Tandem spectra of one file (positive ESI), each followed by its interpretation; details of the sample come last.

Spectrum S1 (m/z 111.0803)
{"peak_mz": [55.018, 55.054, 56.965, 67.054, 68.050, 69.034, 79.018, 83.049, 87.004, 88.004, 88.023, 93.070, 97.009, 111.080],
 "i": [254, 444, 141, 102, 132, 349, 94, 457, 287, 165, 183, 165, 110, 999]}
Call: Precursor loses H2O to 93.070, C2H4 to 83.049, C3H6 to 69.034, C4H8 to 55.018. Fragments with one fitting formula: 93.070 C7H9+, 83.049 C5H7O+, 69.034 C4H5O+, 68.050 C4H6N+, 67.054 C5H7+, 55.054 C4H7+, 55.018 C3H3O+. RT 0.7 min.

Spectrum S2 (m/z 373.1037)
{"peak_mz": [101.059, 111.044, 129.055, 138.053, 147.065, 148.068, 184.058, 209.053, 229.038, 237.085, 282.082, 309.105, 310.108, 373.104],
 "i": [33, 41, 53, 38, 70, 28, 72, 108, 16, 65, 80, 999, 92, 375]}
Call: Fragments with one fitting formula: 147.065 C6H11O4+, 129.055 C6H9O3+. Formula candidates: C13H22N2NaO7S+, score 0.09. RT 0.8 min.

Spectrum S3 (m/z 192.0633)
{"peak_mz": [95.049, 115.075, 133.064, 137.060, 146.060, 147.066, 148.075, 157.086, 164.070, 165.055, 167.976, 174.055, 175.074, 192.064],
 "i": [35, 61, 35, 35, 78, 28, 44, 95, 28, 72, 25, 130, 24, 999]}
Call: Ion formula probably C8H11NNaO3+. This ion alone may not settle the call. RT 0.8 min.

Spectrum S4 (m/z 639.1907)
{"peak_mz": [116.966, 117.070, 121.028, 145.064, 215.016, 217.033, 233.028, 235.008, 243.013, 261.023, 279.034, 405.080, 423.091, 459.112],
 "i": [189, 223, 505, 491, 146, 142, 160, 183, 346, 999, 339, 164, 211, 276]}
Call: Fragments with one fitting formula: 117.070 C9H9+. RT 1.5 min.

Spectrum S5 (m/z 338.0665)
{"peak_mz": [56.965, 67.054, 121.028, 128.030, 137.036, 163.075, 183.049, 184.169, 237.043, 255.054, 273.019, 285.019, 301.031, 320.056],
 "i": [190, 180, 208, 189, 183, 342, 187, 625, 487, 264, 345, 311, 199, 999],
 "annotation": ["", "C5H7+", "C7H5O2+", "", "C5H10ClO2+", "C10H11O2+", "", "", "C11H10ClN2O2+", "", "C11H11Cl2N2O2+ loss of CH7NO2", "C12H11Cl2N2O2+ loss of 2 H2O + NH3", "", "C12H16Cl2N3O3+ loss of H2O"]}
Call: Ion formula probably C12H18Cl2N3O4+. This scan alone may not settle the call. Estimated probability 0.72. RT 1.5 min.
Structure candidates for C12H14Cl2N2O4 [M+NH4]+, most likely first: NC(=O)c1ccc(C(O)C(CO)NC(=O)C(Cl)Cl)cc1 (11%) | O=CNc1ccc(C(O)C(CO)NC(=O)C(Cl)Cl)cc1 (in silico) (8%) | other (81%)

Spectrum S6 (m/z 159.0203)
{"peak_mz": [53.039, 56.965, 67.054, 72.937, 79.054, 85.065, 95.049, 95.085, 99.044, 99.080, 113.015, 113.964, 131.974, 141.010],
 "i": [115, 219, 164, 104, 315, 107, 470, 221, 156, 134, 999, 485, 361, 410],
 "annotation": ["C4H5+", "", "C5H7+ loss of C2HClO2", "", "C6H7+ loss of CHClO2", "", "C6H7O+ loss of CHClO", "", "C5H7O2+ loss of C2HCl", "", "C6H6Cl+ loss of CH2O2", "", "", "C7H6ClO+ loss of H2O"]}
Call: Ion C7H8ClO2+, likely [M+H]+ of C7H7ClO2; structure open. Estimated probability 0.80. RT 1.5 min.
Structure candidates for C7H7ClO2 [M+H]+, most likely first: O=C(O)C=CC=CC=CCl (in silico) (13%) | other (87%)

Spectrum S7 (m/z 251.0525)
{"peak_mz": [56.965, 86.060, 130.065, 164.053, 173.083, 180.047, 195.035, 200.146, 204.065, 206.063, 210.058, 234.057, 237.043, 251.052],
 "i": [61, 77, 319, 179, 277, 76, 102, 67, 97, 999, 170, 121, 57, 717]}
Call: Fragments with one fitting formula: 130.065 C9H8N+, 86.060 C4H8NO+. Commonly read as 130.065 (indole methylene), though other structures fit. RT 1.5 min.

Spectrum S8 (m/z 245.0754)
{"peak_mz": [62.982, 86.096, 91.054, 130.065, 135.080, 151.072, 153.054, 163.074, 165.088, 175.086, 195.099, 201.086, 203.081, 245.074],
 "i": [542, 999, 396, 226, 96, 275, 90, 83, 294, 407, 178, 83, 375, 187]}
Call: Fragments with one fitting formula: 130.065 C9H8N+, 91.054 C7H7+, 86.096 C5H12N+. Commonly read as 130.065 (indole methylene), 91.054 (benzyl or tropylium), 86.096 (leucine or isoleucine immonium), though other structures fit. RT 1.7 min.

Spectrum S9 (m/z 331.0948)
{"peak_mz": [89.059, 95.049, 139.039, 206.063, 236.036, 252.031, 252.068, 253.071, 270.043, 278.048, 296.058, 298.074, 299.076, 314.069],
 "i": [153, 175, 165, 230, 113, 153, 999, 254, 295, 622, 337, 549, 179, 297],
 "annotation": ["C4H9O2+", "C6H7O+", "C7H7O3+", "C11H12NOS+", "C11H10NO3S+ loss of C2H9NO3", "C11H10NO4S+ loss of C2H9NO2", "C12H14NO3S+ loss of CH5NO3", "", "C11H12NO5S+ loss of C2H7NO", "C13H12NO4S+ loss of 2 H2O + NH3", "C13H14NO5S+ loss of H2O + NH3", "", "", "C13H16NO6S+ loss of NH3"]}
Call: Ion formula probably C13H19N2O6S+. Estimated probability 0.60. RT 1.7 min.

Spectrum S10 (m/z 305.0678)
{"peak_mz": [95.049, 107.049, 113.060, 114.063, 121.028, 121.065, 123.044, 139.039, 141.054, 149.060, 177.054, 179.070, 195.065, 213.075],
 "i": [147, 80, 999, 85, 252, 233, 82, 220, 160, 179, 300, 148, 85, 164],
 "annotation": ["C6H7O+", "C7H7O+", "C6H9O2+", "", "C7H5O2+", "C8H9O+", "C7H7O2+", "C7H7O3+", "C7H9O3+", "C9H9O2+", "C10H9O3+", "C10H11O3+", "C10H11O4+", "C10H13O5+ loss of C2H4O2S"]}
Call: Ion formula probably C12H17O7S+. This ion alone may not settle the call. Estimated probability 0.58. RT 1.9 min.

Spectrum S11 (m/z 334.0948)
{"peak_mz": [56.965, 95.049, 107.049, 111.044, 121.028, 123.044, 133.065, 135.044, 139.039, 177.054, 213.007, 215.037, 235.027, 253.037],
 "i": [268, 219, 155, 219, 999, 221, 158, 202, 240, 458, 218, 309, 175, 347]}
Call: Formula candidates: C13H20NO7S+, score 0.86. Assuming C13H20NO7S+: assigned ions: 253.037 C8H13O7S+, 235.027 C8H11O6S+, 215.037 C9H11O4S+, 213.007 C5H9O7S+, 177.054 C10H9O3+, 139.039 C7H7O3+, 135.044 C8H7O2+, 133.065 C9H9O+, 123.044 C7H7O2+, 121.028 C7H5O2+, 111.044 C6H7O2+, 107.049 C7H7O+, 95.049 C6H7O+. RT 2.0 min.

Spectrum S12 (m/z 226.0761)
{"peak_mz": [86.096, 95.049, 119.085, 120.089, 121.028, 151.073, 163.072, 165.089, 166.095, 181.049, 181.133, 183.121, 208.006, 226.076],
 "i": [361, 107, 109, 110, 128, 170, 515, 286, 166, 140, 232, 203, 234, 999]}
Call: Fragments with one fitting formula: 86.096 C5H12N+. Commonly read as 86.096 (leucine or isoleucine immonium), though other structures fit. RT 2.2 min.

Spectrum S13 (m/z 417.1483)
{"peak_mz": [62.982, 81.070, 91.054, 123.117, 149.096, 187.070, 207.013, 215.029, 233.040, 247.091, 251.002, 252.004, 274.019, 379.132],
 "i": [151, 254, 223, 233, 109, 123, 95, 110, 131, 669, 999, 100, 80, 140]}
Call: Fragments with one fitting formula: 149.096 C10H13O+, 123.117 C9H15+, 91.054 C7H7+, 81.070 C6H9+. Commonly read as 91.054 (benzyl or tropylium), though other structures fit. RT 2.6 min.

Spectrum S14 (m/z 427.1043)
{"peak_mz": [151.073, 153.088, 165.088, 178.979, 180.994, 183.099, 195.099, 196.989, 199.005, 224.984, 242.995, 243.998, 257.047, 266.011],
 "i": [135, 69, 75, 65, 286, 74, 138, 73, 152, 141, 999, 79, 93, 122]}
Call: Likely iron adduct ion: FeC18H27O8+. Estimated probability 0.61. RT 2.6 min.

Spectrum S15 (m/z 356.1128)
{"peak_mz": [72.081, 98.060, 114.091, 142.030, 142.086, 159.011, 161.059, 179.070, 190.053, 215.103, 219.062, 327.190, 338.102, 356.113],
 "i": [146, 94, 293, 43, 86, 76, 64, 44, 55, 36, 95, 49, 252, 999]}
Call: Precursor loses H2O to 338.102. Fragments with one fitting formula: 142.086 C7H12NO2+, 114.091 C6H12NO+, 98.060 C5H8NO+, 72.081 C4H10N+. Formula candidates: C14H23NNaO6S+, score 0.23. RT 2.6 min.

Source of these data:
Organism or sample type: Alternaria
Instrument: Q Exactive
Extract: ethyl acetate
Material: fungal culture extract
Time: 3 weeks
Method: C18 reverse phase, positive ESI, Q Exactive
Title: Chemical and Genetic Fungal Diversity
